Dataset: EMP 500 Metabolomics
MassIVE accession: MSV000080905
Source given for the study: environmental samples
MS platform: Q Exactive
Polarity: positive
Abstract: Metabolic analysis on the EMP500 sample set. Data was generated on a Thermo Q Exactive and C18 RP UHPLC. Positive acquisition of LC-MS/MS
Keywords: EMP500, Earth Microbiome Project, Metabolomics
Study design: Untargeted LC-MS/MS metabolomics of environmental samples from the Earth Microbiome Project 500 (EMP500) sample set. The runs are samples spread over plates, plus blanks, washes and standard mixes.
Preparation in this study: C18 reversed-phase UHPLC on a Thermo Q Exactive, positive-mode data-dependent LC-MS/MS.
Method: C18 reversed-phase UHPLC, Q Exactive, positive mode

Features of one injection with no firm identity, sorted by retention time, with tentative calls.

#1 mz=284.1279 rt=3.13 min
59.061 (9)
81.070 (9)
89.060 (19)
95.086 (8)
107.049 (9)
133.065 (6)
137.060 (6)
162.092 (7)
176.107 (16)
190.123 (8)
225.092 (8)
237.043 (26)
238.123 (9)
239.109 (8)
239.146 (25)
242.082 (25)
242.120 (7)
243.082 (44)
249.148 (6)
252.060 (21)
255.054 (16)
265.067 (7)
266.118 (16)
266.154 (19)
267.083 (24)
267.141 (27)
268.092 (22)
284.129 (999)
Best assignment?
Ion formula probably C17H18NO3+. The call may need more than this one scan.

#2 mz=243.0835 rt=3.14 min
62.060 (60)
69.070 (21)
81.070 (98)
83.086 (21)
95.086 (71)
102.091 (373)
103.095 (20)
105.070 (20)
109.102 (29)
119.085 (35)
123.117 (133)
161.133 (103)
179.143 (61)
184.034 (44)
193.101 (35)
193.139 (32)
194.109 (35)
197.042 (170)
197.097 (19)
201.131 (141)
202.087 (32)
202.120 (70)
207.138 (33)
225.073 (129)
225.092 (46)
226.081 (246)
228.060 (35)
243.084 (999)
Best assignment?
Ion C15H15OS+, likely [M+H]+ of C15H14OS; structure open.

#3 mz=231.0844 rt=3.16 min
57.070 (24) (C4H9+)
67.055 (24) (C5H7+)
69.070 (54) (C5H9+)
81.070 (44) (C6H9+)
83.086 (65) (C6H11+)
93.070 (39) (C7H9+)
95.086 (28) (C7H11+)
97.065 (35) (C6H9O+)
107.086 (34) (C8H11+)
111.081 (28) (C7H11O+)
121.101 (27)
149.133 (155)
155.086 (28) (C12H11+ (loss of C2H4OS))
159.117 (26) (C12H15+ (loss of C2OS))
167.143 (71)
169.101 (29) (C13H13+ (loss of CH2OS))
175.016 (21)
180.094 (80) (C14H12+•)
184.034 (32) (C12H8S+•)
185.042 (37) (C12H9S+ (loss of C2H6O))
190.122 (31)
198.050 (274) (C13H10S+•)
199.057 (73) (C13H11S+ (loss of CH4O))
212.165 (35)
213.073 (301) (C14H13S+ (loss of H2O))
214.081 (310) (C14H14S+•)
215.084 (23)
231.084 (999) (precursor)
What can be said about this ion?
Ion C14H15OS+, likely [M+H]+ of C14H14OS; structure open. A better scan would help confirm this.

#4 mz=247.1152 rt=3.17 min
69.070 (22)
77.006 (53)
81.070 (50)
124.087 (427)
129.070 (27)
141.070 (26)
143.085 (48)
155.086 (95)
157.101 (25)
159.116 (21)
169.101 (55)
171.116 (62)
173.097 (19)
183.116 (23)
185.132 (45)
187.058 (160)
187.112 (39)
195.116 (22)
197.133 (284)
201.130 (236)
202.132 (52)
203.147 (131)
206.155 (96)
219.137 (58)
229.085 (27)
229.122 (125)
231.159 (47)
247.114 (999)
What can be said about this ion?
Ion formula probably C15H19OS+. Another ion of the same compound would help confirm this.

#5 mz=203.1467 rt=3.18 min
55.055 (214) (C4H7+)
57.070 (114) (C4H9+)
62.990 (55) (CH3OS+)
69.070 (274) (C5H9+)
71.086 (277) (C5H11+)
73.011 (15)
75.027 (20)
77.006 (83) (C2H5OS+)
81.070 (45) (C6H9+)
83.086 (231) (C6H11+)
85.101 (29) (C6H13+)
87.026 (34) (C4H7S+)
91.021 (42) (C3H7OS+)
95.086 (93) (C7H11+)
97.101 (644) (C7H13+)
98.104 (19)
101.042 (18)
105.037 (115) (C4H9OS+ (loss of C7H14))
109.101 (35) (C8H13+ (loss of C3H10OS))
111.117 (37) (C8H15+ (loss of C3H8OS))
119.053 (29) (C5H11OS+ (loss of C6H12))
129.073 (34) (C7H13S+ (loss of C4H10O))
147.084 (31) (C7H15OS+ (loss of C4H8))
151.148 (39) (C11H19+ (loss of H4OS))
159.117 (16)
184.112 (19)
185.136 (19)
203.146 (999) (precursor)
Which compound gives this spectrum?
Ion C11H23OS+, likely [M+H]+ of C11H22OS; structure open.

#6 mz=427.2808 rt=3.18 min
58.066 (999) (C3H8N+)
80.948 (47)
81.070 (142) (C6H9+)
84.081 (68) (C5H10N+)
87.044 (55) (C4H7O2+)
89.060 (155)
101.060 (42) (C5H9O2+)
118.086 (157) (C5H12NO2+)
123.117 (394) (C9H15+)
133.086 (52)
140.144 (200) (C9H18N+)
192.138 (60) (C12H18NO+)
202.123 (161) (C13H16NO+)
203.147 (206)
204.138 (333) (C13H18NO+)
206.154 (406) (C13H20NO+)
213.130 (46)
214.123 (64) (C14H16NO+)
215.147 (150)
223.115 (178)
225.132 (65)
226.122 (48) (C15H16NO+)
227.146 (123)
258.170 (212) (C13H24NO4+)
380.279 (170)
381.154 (48)
383.167 (43)
427.283 (738) (precursor)
Identity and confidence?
Ion C22H39N2O6+, likely [M+H]+ of C22H38N2O6; structure open. A better scan would help confirm this.

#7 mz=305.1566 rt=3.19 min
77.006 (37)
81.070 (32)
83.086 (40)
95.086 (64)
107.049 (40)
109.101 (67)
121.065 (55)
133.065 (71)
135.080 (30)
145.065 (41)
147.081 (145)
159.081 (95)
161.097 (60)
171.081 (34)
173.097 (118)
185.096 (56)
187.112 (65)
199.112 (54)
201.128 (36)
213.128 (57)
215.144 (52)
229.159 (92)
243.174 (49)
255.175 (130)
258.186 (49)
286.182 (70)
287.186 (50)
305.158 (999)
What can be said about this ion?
Composition C12H26NaO7+; not identified further. Another ion of the same compound would help confirm this.

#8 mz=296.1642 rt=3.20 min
74.097 (93) (C4H12N+)
95.086 (7) (C7H11+)
107.049 (9) (C7H7O+)
121.065 (29) (C8H9O+)
133.065 (32) (C9H9O+)
135.080 (21) (C9H11O+)
160.076 (7) (C10H10NO+)
161.096 (6) (C11H13O+)
162.091 (10) (C10H12NO+)
188.107 (7) (C12H14NO+)
223.115 (7)
232.929 (16)
233.154 (17)
237.091 (8) (C16H13O2+ (loss of C3H9N))
249.129 (8) (C18H17O+ (loss of CH5NO))
249.206 (6)
250.124 (26) (C17H16NO+ (loss of C2H6O))
251.055 (18)
251.108 (8) (C17H15O2+ (loss of C2H7N))
254.116 (7)
273.135 (7)
277.123 (7)
278.118 (41)
278.153 (6) (C19H20NO+ (loss of H2O))
278.211 (17)
279.082 (8)
279.159 (23)
296.164 (999) (precursor)
What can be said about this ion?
Ion C19H22NO2+, likely [M+H]+ of C19H21NO2; structure open.

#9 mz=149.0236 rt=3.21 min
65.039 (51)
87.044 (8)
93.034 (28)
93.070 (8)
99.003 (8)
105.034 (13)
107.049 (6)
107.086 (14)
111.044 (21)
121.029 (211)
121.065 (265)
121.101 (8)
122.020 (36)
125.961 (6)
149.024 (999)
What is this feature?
Composition C8H5O3+; not identified further. A better scan would help confirm this.

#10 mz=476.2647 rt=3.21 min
69.034 (71) (C4H5O+)
83.050 (25)
85.028 (25)
89.060 (81)
107.086 (92) (C8H11+)
117.070 (331) (C9H9+)
119.086 (999) (C9H11+)
120.089 (24)
129.055 (85) (C6H9O3+)
133.065 (140) (C9H9O+)
133.086 (39)
135.081 (570) (C9H11O+)
147.066 (27)
151.076 (134) (C9H11O2+)
206.154 (26)
251.143 (42) (C18H19O+)
267.139 (70) (C18H19O2+)
297.132 (25)
321.034 (20)
431.210 (76)
462.077 (25)
What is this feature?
Ion formula probably C26H38NO7+.

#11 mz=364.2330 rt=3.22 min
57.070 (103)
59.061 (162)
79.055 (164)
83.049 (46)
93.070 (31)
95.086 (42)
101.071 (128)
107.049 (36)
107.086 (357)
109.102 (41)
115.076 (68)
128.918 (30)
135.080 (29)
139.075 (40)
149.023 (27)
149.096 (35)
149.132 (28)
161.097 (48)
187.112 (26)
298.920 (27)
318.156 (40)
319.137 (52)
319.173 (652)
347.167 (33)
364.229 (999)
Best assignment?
Fragments with one fitting formula: 115.076 C6H11O2+, 109.102 C8H13+, 107.086 C8H11+, 107.049 C7H7O+, 101.071 C4H9N2O+, 95.086 C7H11+, 83.049 C5H7O+, 79.055 C6H7+, 59.061 C2H7N2+, 57.070 C4H9+.

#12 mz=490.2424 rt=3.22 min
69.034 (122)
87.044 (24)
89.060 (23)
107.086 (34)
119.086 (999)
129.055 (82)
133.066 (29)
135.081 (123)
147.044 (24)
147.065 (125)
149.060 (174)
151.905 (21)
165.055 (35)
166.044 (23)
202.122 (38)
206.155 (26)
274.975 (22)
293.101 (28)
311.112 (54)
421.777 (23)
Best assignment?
Fragments with one fitting formula: 129.055 C6H9O3+, 119.086 C9H11+, 69.034 C4H5O+. Ranked ion formulas (unconfirmed): C26H36NO8+ (score 0.32, explains 88%).

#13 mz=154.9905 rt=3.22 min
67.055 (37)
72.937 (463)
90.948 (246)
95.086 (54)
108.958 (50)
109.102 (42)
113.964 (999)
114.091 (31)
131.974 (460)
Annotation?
Reads as inorganic or metal-containing ion.

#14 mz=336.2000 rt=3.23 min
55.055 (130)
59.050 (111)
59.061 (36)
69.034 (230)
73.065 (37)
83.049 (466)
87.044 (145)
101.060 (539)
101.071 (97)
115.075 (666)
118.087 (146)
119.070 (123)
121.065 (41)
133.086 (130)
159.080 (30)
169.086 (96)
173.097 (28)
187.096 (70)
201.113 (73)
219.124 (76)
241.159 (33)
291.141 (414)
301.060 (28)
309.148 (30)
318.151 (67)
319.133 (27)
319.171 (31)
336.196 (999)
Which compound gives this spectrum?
Fragments with one fitting formula: 119.070 C5H11O3+, 118.087 C5H12NO2+, 101.071 C4H9N2O+, 101.060 C5H9O2+, 87.044 C4H7O2+, 83.049 C5H7O+, 73.065 C4H9O+, 69.034 C4H5O+, 59.061 C2H7N2+, 59.050 C3H7O+, 55.055 C4H7+. Ranked ion formulas (unconfirmed): C15H30NO7+ (score 0.25, explains 82%); C19H30NO2S+ (score 0.08, explains 67%).

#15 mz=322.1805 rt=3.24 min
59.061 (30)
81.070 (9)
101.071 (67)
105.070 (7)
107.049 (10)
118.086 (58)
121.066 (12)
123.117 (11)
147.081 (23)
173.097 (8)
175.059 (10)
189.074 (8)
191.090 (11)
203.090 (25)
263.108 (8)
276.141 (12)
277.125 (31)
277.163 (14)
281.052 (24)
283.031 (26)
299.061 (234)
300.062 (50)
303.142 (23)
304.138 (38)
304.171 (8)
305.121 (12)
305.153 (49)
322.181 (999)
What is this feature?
Precursor loses NH3 to 305.153. Fragments with one fitting formula: 121.066 C8H9O+, 118.086 C5H12NO2+, 101.071 C4H9N2O+, 59.061 C2H7N2+.

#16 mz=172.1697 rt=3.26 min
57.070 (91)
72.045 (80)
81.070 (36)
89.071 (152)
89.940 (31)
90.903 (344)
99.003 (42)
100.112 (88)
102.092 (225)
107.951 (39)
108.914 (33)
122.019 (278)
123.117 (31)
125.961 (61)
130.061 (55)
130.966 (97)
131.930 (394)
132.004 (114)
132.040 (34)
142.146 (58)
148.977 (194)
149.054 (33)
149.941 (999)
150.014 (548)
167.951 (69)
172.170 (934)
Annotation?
Ion C10H22NO+, likely [M+H]+ of C10H21NO; structure open. Much of the strong signal is not assigned to this ion.

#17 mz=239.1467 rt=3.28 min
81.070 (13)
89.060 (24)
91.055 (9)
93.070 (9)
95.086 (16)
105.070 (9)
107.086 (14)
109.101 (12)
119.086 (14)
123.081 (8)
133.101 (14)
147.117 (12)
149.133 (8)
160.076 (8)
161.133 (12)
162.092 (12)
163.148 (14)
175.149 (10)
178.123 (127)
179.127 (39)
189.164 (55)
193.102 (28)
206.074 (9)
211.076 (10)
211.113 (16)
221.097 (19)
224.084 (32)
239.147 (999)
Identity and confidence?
Ion C13H20NO3+, likely [M+H]+ of C13H19NO3; structure open. The selected precursor is its M+1 isotope peak.

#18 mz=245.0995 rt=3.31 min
95.086 (12)
142.078 (11)
169.102 (25) (C13H13+ (loss of C2H4OS))
172.034 (13)
173.042 (25) (C11H9S+ (loss of C4H8O))
183.117 (18) (C14H15+ (loss of CH2OS))
185.043 (27) (C12H9S+ (loss of C3H8O))
185.096 (10)
187.058 (67) (C12H11S+ (loss of C3H6O))
194.109 (58) (C15H14+•)
195.117 (39) (C15H15+ (loss of H2OS))
198.050 (73) (C13H10S+•)
199.058 (56) (C13H11S+ (loss of C2H6O))
199.112 (10)
203.053 (16) (C12H11OS+ (loss of C3H6))
203.146 (32)
204.136 (23)
212.066 (210) (C14H12S+•)
213.073 (46) (C14H13S+ (loss of CH4O))
227.089 (94) (C15H15S+ (loss of H2O))
227.144 (11)
228.097 (342) (C15H16S+•)
229.100 (21)
245.099 (999) (precursor)
Annotation?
Ion formula probably C15H17OS+.

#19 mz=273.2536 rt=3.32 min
57.070 (44) (C4H9+)
59.061 (220) (C2H7N2+)
67.055 (71) (C5H7+)
69.070 (144) (C5H9+)
81.070 (232) (C6H9+)
83.086 (202) (C6H11+)
93.070 (90) (C7H9+)
95.086 (445) (C7H11+)
97.101 (167) (C7H13+)
109.101 (412) (C8H13+)
111.081 (43) (C7H11O+)
119.086 (92) (C9H11+)
121.102 (101) (C9H13+)
129.091 (42) (C7H13O2+)
133.101 (102) (C10H13+)
149.133 (85) (C11H17+)
151.149 (85)
175.148 (578)
193.159 (443)
211.170 (230)
227.147 (984)
228.151 (345)
228.196 (999) (C13H26NO2+ (loss of C2H7N))
229.068 (46)
229.180 (91)
255.138 (75)
256.092 (241)
256.134 (106)
What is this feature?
Ion formula probably C15H33N2O2+. The call may need more than this one scan.
